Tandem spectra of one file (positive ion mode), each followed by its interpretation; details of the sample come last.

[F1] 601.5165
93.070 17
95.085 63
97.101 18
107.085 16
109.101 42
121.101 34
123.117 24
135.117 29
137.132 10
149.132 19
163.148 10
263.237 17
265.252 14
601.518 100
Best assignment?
Best ion formula, uncertain: C39H69O4+. (p = 0.85). Eluted at 27.9 min.
Peak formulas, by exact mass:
601.518 precursor
265.252 C18H33O+
263.237 C18H31O+
163.148 C12H19+
149.132 C11H17+
137.132 C10H17+
135.117 C10H15+
123.117 C9H15+
121.101 C9H13+
109.101 C8H13+
107.085 C8H11+
97.101 C7H13+
95.085 C7H11+
93.070 C7H9+

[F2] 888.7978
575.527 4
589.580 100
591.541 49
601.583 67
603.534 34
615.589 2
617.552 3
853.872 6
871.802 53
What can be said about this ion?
Best ion formula, uncertain: C56H106NO6+. Eluted at 27.9 min.

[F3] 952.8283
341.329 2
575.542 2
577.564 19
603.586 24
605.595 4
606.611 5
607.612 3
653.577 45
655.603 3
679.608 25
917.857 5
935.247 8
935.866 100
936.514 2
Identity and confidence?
Best ion formula, uncertain: C61H110NO6+. This scan alone may not settle the call. Eluted at 28.0 min.

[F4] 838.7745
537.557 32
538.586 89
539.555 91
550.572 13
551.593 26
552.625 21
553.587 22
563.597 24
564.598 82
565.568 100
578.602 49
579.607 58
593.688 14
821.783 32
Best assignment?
Best ion formula, uncertain: C52H102NO6+. What was isolated is the M+2 isotope of that ion. Eluted at 28.0 min.

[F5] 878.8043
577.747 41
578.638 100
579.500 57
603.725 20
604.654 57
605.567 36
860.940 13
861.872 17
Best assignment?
The ion is C55H106NO6+. What was isolated is the M+2 isotope of that ion. Eluted at 28.1 min.

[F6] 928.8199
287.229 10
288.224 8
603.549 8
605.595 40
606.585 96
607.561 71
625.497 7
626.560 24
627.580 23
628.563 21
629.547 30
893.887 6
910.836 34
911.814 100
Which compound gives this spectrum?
Best ion formula, uncertain: C59H108NO6+. What was isolated is the M+2 isotope of that ion. Eluted at 28.2 min.

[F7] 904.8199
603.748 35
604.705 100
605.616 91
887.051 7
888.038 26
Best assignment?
Best ion formula, uncertain: C57H108NO6+. What was isolated is the M+2 isotope of that ion. Eluted at 28.2 min.

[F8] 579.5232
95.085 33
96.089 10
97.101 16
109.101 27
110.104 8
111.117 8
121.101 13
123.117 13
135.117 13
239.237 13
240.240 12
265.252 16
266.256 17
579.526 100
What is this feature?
Small ions: 135.117 C10H15+, 123.117 C9H15+, 121.101 C9H13+, 111.117 C8H15+, 109.101 C8H13+, 97.101 C7H13+, 95.085 C7H11+. Eluted at 28.2 min.

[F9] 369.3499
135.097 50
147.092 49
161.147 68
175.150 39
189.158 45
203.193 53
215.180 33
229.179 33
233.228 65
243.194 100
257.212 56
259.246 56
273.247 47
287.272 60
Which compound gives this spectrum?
The ion is C27H45+. This scan alone may not settle the call. Much of the strong signal is not assigned to this ion. Eluted at 28.3 min.

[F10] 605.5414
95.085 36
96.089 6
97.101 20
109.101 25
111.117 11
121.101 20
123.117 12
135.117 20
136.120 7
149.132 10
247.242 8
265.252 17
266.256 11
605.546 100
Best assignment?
Small ions: 149.132 C11H17+, 135.117 C10H15+, 123.117 C9H15+, 121.101 C9H13+, 111.117 C8H15+, 109.101 C8H13+, 97.101 C7H13+, 95.085 C7H11+. Eluted at 28.3 min.

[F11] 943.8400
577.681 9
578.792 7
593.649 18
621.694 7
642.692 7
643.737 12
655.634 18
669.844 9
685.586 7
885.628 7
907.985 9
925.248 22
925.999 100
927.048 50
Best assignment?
Best ion formula, uncertain: C59H111N2O6+. This ion alone may not settle the call. Eluted at 28.3 min.

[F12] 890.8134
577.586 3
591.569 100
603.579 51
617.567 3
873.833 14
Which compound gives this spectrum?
Best ion formula, uncertain: C56H108NO6+. (p = 0.55). Eluted at 28.4 min.
Peak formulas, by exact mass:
591.569 C39H75O3+

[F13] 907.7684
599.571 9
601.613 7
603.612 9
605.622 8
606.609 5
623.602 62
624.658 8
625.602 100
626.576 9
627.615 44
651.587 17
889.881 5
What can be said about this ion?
The ion is C57H104NaO6+. This scan alone may not settle the call. Eluted at 28.4 min.

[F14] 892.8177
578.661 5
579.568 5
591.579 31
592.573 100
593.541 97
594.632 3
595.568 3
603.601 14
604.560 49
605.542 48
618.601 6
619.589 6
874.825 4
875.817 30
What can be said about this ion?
Best ion formula, uncertain: C56H108NO6+. What was isolated is the M+2 isotope of that ion. Eluted at 28.4 min.

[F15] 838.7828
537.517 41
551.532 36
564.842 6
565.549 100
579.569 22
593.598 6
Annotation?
The ion is C52H104NO6+. Much of the strong signal is not assigned to this ion. Eluted at 28.5 min.

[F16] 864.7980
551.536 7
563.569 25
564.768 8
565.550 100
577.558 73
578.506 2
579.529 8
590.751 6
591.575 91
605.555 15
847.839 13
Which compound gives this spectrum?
Best ion formula, uncertain: C54H106NO6+. This scan alone may not settle the call. Eluted at 28.5 min.

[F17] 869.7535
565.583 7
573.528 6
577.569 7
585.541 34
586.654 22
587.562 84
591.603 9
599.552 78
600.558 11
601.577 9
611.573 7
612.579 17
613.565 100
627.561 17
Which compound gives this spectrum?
The ion is C54H102NaO6+. This scan alone may not settle the call. Eluted at 28.5 min.

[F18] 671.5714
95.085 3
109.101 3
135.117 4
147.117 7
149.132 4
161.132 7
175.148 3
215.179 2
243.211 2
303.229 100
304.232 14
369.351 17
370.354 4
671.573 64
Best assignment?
A weak lead: CE 18:2, C45H76O2, [M+Na]+. (p = 0.57). Eluted at 28.5 min.
Peak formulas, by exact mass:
671.573 precursor
369.351 C27H45+
303.229 C18H32NaO2+
161.132 C12H17+
147.117 C11H15+
135.117 C10H15+

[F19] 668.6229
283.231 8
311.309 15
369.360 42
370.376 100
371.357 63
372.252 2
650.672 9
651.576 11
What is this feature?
Best ion formula, uncertain: C45H80NO2+. What was isolated is the M+2 isotope of that ion. Eluted at 28.6 min.

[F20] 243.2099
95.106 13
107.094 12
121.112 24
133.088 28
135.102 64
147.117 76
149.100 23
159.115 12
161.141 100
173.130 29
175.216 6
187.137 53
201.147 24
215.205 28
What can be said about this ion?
The ion is C18H27+. This scan alone may not settle the call. Much of the strong signal is not assigned to this ion. Eluted at 28.6 min.

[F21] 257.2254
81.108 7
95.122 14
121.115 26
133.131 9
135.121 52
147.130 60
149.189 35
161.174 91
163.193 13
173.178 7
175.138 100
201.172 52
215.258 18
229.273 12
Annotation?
The ion is C19H29+. This scan alone may not settle the call. Much of the strong signal is not assigned to this ion. Eluted at 28.6 min.

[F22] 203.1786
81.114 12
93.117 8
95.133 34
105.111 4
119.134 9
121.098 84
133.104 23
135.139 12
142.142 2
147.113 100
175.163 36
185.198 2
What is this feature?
Best ion formula, uncertain: C15H23+. Much of the strong signal is not assigned to this ion. Eluted at 28.6 min.

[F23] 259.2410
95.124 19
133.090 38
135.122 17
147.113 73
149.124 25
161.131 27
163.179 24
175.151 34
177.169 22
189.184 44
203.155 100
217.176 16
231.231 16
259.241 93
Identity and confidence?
The ion is C19H31+. This scan alone may not settle the call. Much of the strong signal is not assigned to this ion. Eluted at 28.6 min.

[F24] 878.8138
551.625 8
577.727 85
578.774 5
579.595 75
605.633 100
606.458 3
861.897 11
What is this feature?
Best ion formula, uncertain: C55H108NO6+. This scan alone may not settle the call. Eluted at 28.7 min.

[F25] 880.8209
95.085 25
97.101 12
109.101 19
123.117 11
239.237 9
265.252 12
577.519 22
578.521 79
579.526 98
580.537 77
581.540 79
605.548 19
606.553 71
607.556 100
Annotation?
The ion is C55H108NO6+. What was isolated is the M+2 isotope of that ion. Eluted at 28.8 min.

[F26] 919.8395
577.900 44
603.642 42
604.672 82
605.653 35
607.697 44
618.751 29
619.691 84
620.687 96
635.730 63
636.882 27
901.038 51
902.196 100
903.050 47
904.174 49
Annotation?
Best ion formula, uncertain: C57H111N2O6+. This ion alone may not settle the call. Eluted at 28.8 min.

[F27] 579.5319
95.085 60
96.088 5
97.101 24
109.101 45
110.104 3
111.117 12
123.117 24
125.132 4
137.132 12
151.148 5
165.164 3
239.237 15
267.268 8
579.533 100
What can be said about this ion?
Best ion formula, uncertain: C37H71O4+. Eluted at 28.8 min.
Peak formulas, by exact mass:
579.533 precursor
267.268 C18H35O+
239.237 C16H31O+
165.164 C12H21+
151.148 C11H19+
137.132 C10H17+
125.132 C9H17+
123.117 C9H15+
111.117 C8H15+
109.101 C8H13+
97.101 C7H13+
95.085 C7H11+

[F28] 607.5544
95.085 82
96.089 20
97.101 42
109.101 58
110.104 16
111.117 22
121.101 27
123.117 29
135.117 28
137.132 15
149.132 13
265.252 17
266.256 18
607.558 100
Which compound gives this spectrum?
Best ion formula, uncertain: C39H73O4+. Eluted at 28.8 min.

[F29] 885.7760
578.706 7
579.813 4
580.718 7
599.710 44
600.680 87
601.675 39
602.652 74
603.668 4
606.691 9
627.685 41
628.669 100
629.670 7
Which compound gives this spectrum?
The ion is C55H104NaO6+. What was isolated is the M+2 isotope of that ion. Eluted at 28.9 min.

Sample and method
Organism or sample type: Homo sapiens
MS platform: LTQ Velos ETD
Run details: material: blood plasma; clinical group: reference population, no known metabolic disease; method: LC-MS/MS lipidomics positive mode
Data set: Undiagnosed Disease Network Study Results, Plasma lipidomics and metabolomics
